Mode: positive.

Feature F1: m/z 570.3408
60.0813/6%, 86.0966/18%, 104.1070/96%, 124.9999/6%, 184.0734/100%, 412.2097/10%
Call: Tentatively the lipid LPC 18:1;O3 (C26H52NO10P, [M+H]+). Eluted at 7.7 min.
Annotated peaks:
- 412.2097 C17H35NO8P+ (C9H18O2 lost)
- 184.0734 C5H15NO4P+
- 124.9999 C2H6O4P+
- 104.1070 C5H14NO+
- 86.0966 C5H12N+
- 60.0813 C3H10N+

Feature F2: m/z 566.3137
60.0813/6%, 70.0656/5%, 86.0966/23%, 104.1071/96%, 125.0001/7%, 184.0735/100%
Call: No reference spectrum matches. Candidate ion formulas, none certain: C28H49NNaO7S+ (84% of fragment height). By mass alone: 104.1071 C5H14NO+, 86.0966 C5H12N+, 70.0656 C4H8N+, 60.0813 C3H10N+. Commonly read as 104.1071 (choline), though other structures fit. Eluted at 7.8 min.

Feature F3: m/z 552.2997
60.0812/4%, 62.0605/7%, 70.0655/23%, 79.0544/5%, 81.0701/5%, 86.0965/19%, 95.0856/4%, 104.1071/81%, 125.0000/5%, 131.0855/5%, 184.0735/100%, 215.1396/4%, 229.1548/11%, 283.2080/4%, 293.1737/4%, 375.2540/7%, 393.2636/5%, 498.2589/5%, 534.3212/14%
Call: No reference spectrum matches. No confident formula. By mass alone: 104.1071 C5H14NO+, 86.0965 C5H12N+, 70.0655 C4H8N+, 62.0605 C2H8NO+. Commonly read as 104.1071 (choline), 70.0655 (proline immonium), though other structures fit. Eluted at 7.8 min.

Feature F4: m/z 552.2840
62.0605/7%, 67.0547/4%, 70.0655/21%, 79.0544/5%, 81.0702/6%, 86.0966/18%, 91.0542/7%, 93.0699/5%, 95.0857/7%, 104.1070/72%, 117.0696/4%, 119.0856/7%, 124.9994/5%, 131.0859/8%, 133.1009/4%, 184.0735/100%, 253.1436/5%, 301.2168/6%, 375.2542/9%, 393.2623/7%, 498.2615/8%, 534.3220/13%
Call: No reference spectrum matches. No confident formula. By mass alone: 131.0859 C10H11+, 119.0856 C9H11+, 104.1070 C5H14NO+, 95.0857 C7H11+, 93.0699 C7H9+, 91.0542 C7H7+, 86.0966 C5H12N+, 81.0702 C6H9+, 70.0655 C4H8N+, 62.0605 C2H8NO+. Commonly read as 104.1070 (choline), 70.0655 (proline immonium), though other structures fit. Eluted at 7.9 min.

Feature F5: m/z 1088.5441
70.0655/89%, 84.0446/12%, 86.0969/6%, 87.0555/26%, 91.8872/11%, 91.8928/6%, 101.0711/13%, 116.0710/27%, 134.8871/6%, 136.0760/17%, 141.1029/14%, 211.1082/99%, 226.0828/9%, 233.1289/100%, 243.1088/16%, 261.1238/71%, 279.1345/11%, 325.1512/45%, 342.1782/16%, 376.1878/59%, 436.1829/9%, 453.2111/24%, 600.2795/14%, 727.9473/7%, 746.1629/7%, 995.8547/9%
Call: Tentative composition C53H74N11O14+. Eluted at 7.9 min.
Annotated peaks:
- 279.1345 C14H19N2O4+
- 261.1238 C14H17N2O3+
- 243.1088 C9H15N4O4+
- 233.1289 C13H17N2O2+
- 226.0828 C9H12N3O4+
- 211.1082 C10H15N2O3+
- 141.1029 C7H13N2O+
- 136.0760 C8H10NO+
- 116.0710 C5H10NO2+
- 101.0711 C4H9N2O+
- 87.0555 C3H7N2O+
- 86.0969 C5H12N+
- 84.0446 C4H6NO+
- 70.0655 C4H8N+

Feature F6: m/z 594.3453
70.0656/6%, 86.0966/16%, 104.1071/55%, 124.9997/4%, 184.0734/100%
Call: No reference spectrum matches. No confident formula. By mass alone: 104.1071 C5H14NO+, 86.0966 C5H12N+, 70.0656 C4H8N+. Commonly read as 104.1071 (choline), though other structures fit. Eluted at 8.0 min.

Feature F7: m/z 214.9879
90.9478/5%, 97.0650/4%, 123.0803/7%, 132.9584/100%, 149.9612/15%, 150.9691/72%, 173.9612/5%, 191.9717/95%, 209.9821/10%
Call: Reads as inorganic or metal-containing ion. Eluted at 8.1 min.

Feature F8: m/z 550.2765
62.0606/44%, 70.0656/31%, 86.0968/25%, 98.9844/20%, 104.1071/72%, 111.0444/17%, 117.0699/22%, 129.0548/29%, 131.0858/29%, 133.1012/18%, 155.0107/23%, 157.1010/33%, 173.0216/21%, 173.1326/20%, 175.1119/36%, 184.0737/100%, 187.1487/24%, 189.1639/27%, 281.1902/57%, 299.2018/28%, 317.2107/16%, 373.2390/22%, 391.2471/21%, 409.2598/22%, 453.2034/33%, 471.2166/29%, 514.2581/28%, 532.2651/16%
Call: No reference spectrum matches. Candidate ion formulas, none certain: C25H45NO10P+ (95% of fragment height); C30H41NNaO7+ (95% of fragment height). The first would be C25H44NO10P as [M+H]+. Under C25H45NO10P+: assigned ions: 514.2581 C25H41NO8P+, 453.2034 C23H34O7P+, 409.2598 C23H37O6+, 391.2471 C23H35O5+, 373.2390 C23H33O4+, 317.2107 C20H29O3+, 299.2018 C20H27O2+, 281.1902 C20H25O+, 189.1639 C14H21+, 187.1487 C14H19+, 184.0737 C5H15NO4P+, 175.1119 C12H15O+, 173.1326 C13H17+, 173.0216 C3H10O6P+, 157.1010 C12H13+, 155.0107 C3H8O5P+, 133.1012 C10H13+, 131.0858 C10H11+, 129.0548 C6H9O3+, 117.0699 C9H9+, 111.0444 C6H7O2+, 104.1071 C5H14NO+, 98.9844 H4O4P+, 86.0968 C5H12N+, 70.0656 C4H8N+, 62.0606 C2H8NO+. Neutral losses: H2O to 532.2651. Eluted at 8.1 min.

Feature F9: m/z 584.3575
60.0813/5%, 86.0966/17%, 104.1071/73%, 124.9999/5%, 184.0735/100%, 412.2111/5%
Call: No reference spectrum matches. No confident formula. By mass alone: 104.1071 C5H14NO+, 86.0966 C5H12N+. Commonly read as 104.1071 (choline), though other structures fit. Eluted at 8.3 min.

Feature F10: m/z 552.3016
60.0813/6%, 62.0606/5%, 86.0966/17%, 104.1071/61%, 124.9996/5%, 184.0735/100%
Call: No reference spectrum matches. No confident formula. By mass alone: 104.1071 C5H14NO+, 86.0966 C5H12N+, 62.0606 C2H8NO+, 60.0813 C3H10N+. Commonly read as 104.1071 (choline), though other structures fit. Eluted at 8.3 min.

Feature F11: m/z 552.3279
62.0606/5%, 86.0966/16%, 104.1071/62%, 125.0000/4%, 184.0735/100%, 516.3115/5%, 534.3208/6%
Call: Tentatively the lipid LPC 18:2;O2 (C26H50NO9P, [M+H]+). Eluted at 8.4 min.
Annotated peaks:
- 534.3208 C26H49NO8P+ (H2O lost)
- 184.0735 C5H15NO4P+
- 125.0000 C2H6O4P+
- 104.1071 C5H14NO+
- 86.0966 C5H12N+
- 62.0606 C2H8NO+

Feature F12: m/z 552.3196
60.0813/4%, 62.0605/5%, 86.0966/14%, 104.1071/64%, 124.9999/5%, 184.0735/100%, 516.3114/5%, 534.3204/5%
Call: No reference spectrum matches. No confident formula. By mass alone: 104.1071 C5H14NO+, 86.0966 C5H12N+. Commonly read as 104.1071 (choline), though other structures fit. Eluted at 8.4 min.

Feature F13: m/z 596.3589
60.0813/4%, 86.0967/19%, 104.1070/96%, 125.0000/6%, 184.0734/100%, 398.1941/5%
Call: Probably PC 20:1;O2, C28H54NO10P, as [M+H]+. Eluted at 8.4 min.
Annotated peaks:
- 398.1941 C16H33NO8P+ (C12H22O2 lost)
- 184.0734 C5H15NO4P+
- 125.0000 C2H6O4P+
- 104.1070 C5H14NO+
- 86.0967 C5H12N+
- 60.0813 C3H10N+

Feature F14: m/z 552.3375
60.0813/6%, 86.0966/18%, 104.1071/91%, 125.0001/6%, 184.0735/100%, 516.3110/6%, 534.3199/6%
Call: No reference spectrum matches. No confident formula. By mass alone: 104.1071 C5H14NO+, 86.0966 C5H12N+, 60.0813 C3H10N+. Commonly read as 104.1071 (choline), though other structures fit. Eluted at 8.5 min.

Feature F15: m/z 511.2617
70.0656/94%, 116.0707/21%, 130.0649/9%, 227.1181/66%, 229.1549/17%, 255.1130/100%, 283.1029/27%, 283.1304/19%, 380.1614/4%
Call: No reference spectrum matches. No confident formula. By mass alone: 130.0649 C9H8N+, 116.0707 C5H10NO2+, 70.0656 C4H8N+. Commonly read as 70.0656 (proline immonium), though other structures fit. Eluted at 8.5 min.

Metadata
Source given for the study: 818|Bacteroides thetaiotaomicron
Mass spectrometer: Q Exactive
Medium: PSB
Extract: C18 SPE, methanol-water (1:1)
Method: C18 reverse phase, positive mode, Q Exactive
Treatment: Beef extract
Time: 0 h
Project: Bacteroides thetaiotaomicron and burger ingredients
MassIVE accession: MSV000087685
